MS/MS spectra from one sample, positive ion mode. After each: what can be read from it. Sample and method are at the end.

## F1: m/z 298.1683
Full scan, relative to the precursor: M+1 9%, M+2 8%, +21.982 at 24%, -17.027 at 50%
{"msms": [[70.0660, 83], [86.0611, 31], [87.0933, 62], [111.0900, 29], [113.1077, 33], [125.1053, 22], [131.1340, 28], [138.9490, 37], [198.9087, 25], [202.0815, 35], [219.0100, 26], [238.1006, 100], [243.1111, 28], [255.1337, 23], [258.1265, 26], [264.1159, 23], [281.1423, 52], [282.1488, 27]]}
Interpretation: Neutral losses: NH3 to 281.1423. Formula: undetermined. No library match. Observed at 10.2 min. Energy setting: 15.

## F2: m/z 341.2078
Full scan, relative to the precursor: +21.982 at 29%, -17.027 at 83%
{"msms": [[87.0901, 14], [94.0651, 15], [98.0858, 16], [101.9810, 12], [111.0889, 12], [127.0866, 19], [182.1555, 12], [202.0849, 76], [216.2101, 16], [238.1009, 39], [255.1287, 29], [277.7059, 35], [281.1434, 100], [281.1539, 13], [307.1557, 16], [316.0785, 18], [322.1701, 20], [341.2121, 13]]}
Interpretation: Formula: undetermined. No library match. Observed at 10.2 min. Energy setting: 15.

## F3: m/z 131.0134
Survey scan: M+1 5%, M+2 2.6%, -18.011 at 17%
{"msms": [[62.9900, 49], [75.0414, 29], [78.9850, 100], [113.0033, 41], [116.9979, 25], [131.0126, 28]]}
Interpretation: Neutral losses: H2O to 113.0033. Candidate ion formulas, none certain: C3H8NaO2S+, score 0.16. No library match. Observed at 10.2 min. Energy setting: 15.

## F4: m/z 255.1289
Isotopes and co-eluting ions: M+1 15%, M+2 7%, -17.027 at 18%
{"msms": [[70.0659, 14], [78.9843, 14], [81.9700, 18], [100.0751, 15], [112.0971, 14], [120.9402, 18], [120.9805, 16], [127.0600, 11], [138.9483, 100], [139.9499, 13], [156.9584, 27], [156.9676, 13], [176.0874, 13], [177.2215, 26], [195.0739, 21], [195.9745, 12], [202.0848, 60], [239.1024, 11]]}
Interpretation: Formula: undetermined. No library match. Observed at 10.2 min. Energy setting: 15.

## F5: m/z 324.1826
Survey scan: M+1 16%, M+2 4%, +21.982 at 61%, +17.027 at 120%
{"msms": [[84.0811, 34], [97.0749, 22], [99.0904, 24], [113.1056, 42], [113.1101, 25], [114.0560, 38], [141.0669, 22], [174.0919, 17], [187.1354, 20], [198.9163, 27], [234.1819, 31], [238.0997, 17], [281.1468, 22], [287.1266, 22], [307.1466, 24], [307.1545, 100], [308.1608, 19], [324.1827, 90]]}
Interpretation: Neutral losses: NH3 to 307.1545. Formula: undetermined. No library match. Observed at 10.2 min. Energy setting: 15.

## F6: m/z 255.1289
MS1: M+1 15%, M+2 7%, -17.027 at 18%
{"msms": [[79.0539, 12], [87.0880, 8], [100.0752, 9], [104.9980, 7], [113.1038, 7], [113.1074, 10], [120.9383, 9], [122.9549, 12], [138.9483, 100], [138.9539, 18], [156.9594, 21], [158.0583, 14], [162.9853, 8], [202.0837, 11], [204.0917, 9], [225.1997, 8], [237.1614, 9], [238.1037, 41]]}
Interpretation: Neutral losses: NH3 to 238.1037. Formula: undetermined. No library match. Observed at 10.2 min. Energy setting: 15.

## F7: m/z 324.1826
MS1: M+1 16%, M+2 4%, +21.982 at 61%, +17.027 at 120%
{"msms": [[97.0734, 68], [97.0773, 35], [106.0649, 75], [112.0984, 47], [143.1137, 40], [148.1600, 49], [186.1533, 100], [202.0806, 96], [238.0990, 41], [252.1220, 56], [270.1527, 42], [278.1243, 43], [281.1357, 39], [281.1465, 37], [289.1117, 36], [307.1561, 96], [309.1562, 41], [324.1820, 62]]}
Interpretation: Neutral losses: NH3 to 307.1561, 3 H2O to 270.1527. Formula: undetermined. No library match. Observed at 10.2 min. Energy setting: 15.

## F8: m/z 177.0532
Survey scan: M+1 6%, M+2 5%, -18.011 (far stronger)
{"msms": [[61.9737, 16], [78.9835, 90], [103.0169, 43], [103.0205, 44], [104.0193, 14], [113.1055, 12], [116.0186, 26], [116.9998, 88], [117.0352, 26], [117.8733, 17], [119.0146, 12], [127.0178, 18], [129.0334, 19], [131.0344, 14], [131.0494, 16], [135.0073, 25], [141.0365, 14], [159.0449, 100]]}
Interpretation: Neutral losses: C3H6 to 135.0073. Formula: undetermined. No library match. Observed at 10.3 min. Energy setting: 15.

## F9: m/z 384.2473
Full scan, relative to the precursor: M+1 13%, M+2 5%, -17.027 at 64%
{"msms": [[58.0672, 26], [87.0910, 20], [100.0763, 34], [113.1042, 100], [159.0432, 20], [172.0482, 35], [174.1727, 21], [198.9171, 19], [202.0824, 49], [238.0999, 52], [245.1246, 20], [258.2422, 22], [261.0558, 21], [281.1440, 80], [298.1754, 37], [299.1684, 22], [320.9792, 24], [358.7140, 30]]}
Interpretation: Formula: undetermined. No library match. Observed at 10.3 min. Energy setting: 15.

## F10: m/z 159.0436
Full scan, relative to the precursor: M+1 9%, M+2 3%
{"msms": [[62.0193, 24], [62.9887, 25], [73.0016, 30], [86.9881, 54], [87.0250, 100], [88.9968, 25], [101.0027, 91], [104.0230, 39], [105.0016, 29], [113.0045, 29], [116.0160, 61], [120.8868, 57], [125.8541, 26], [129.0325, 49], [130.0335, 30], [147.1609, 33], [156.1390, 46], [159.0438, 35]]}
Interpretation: Neutral losses: CH2O to 129.0325. Formula: undetermined. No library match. Observed at 10.3 min. Energy setting: 15.

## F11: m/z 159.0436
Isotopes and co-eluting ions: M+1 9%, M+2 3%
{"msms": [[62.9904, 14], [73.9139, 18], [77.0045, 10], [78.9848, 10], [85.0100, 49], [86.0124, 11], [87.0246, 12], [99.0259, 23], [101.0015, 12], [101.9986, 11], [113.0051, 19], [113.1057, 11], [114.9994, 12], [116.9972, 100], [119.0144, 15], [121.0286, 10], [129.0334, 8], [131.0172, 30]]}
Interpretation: Neutral losses: C3H6 to 116.9972. Formula: undetermined. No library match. Observed at 10.3 min. Energy setting: 15.

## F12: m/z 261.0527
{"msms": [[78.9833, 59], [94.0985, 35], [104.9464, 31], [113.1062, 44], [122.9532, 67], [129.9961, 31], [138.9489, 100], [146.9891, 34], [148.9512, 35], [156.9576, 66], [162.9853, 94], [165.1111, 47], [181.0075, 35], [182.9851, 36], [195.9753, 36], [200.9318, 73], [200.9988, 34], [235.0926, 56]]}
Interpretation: Formula: undetermined. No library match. Observed at 10.3 min. Energy setting: 15.

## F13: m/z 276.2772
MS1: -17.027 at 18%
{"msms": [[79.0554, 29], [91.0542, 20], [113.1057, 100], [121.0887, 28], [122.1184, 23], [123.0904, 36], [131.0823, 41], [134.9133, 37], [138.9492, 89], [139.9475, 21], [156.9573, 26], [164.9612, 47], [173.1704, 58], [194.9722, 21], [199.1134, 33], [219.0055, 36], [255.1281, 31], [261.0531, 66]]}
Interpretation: Formula: undetermined. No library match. Observed at 10.3 min. Energy setting: 15.

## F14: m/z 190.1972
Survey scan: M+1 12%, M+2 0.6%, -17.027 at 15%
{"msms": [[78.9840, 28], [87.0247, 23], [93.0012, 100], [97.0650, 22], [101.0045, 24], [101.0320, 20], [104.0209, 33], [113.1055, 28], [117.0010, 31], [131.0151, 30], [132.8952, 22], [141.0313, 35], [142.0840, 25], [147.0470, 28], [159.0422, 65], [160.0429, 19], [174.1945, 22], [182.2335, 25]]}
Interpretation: Formula: undetermined. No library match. Observed at 10.4 min. Energy setting: 15.

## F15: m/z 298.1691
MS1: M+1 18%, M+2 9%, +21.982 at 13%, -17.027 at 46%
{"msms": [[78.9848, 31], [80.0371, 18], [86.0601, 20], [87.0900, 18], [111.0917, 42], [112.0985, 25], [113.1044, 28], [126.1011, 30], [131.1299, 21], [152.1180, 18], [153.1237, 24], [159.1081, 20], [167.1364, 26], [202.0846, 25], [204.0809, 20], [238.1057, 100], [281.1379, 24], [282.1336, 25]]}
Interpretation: Formula: undetermined. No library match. Observed at 10.4 min. Energy setting: 15.

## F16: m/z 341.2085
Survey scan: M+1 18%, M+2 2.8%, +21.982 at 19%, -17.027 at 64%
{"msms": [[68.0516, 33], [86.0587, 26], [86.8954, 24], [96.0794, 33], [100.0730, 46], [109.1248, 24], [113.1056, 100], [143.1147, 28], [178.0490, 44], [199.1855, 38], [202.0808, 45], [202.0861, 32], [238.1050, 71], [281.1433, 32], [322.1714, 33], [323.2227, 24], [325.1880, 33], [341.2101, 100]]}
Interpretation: Formula: undetermined. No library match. Observed at 10.4 min. Energy setting: 15.

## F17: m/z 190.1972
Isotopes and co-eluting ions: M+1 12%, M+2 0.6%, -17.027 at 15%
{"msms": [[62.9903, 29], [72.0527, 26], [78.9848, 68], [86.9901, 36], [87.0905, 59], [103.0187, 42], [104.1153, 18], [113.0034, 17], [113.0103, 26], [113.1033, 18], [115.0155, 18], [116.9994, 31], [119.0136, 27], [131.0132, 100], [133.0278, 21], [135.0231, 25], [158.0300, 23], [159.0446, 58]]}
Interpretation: Formula: undetermined. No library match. Observed at 10.4 min. Energy setting: 15.

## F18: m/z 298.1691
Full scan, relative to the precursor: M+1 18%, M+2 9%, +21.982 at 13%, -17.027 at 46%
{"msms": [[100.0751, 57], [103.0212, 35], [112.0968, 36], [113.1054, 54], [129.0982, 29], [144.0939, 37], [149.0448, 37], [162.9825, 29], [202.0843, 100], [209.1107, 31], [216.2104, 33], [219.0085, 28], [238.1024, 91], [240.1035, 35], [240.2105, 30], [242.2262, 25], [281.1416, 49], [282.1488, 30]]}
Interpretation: Neutral losses: NH3 to 281.1416. Formula: undetermined. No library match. Observed at 10.4 min. Energy setting: 15.

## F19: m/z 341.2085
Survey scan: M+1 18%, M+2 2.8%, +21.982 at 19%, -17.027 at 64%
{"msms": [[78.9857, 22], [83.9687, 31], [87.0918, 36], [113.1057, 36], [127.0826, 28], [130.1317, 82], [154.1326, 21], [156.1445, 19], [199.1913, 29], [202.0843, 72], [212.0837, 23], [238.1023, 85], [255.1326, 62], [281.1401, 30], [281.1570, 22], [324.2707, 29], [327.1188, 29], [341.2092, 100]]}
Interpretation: Formula: undetermined. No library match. Observed at 10.4 min. Energy setting: 15.

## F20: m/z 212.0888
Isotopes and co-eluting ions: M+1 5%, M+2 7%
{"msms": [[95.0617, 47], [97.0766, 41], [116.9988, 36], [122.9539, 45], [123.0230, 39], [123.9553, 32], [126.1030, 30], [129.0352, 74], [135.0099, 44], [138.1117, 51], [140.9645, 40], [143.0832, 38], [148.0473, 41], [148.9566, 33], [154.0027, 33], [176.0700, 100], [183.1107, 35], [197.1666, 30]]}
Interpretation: Formula: undetermined. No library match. Observed at 10.4 min. Energy setting: 15.

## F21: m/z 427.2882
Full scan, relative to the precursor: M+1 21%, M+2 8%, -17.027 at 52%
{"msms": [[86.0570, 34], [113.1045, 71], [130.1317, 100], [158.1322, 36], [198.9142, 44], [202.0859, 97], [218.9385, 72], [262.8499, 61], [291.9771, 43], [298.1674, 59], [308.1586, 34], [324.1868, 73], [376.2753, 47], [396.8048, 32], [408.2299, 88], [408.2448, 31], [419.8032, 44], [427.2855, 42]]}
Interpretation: Formula: undetermined. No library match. Observed at 10.4 min. Energy setting: 15.

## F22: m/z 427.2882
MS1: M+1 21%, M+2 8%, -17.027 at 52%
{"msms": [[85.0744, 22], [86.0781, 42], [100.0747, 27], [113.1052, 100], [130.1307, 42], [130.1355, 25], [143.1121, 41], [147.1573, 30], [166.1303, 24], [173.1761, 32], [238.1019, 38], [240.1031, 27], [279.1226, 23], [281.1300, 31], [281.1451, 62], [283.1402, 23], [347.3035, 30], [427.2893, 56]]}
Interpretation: Formula: undetermined. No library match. Observed at 10.4 min. Energy setting: 15.

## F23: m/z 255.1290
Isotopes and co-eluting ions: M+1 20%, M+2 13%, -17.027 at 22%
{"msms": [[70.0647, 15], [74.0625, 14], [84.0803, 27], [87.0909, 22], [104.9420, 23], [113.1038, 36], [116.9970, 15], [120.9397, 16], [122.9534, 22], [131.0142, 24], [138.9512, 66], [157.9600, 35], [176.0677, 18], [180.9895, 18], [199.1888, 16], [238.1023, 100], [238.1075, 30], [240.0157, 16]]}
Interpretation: Neutral losses: NH3 to 238.1023. Formula: undetermined. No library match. Observed at 10.4 min. Energy setting: 15.

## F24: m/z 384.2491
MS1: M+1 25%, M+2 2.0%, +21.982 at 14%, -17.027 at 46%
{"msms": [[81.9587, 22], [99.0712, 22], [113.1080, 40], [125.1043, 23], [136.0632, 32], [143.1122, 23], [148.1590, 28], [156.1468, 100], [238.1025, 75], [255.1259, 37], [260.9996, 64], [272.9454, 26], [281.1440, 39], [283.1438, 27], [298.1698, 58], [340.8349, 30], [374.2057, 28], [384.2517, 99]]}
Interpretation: Formula: undetermined. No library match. Observed at 10.4 min. Energy setting: 15.

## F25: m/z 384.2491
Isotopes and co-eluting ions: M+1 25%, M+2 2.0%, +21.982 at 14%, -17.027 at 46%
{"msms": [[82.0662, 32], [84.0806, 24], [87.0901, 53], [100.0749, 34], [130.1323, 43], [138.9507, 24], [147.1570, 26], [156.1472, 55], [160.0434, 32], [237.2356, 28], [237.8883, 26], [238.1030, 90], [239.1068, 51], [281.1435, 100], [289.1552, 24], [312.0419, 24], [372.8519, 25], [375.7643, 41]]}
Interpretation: Formula: undetermined. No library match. Observed at 10.4 min. Energy setting: 15.

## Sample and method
Mass spectrometer: Waters SYNAPT G2-S
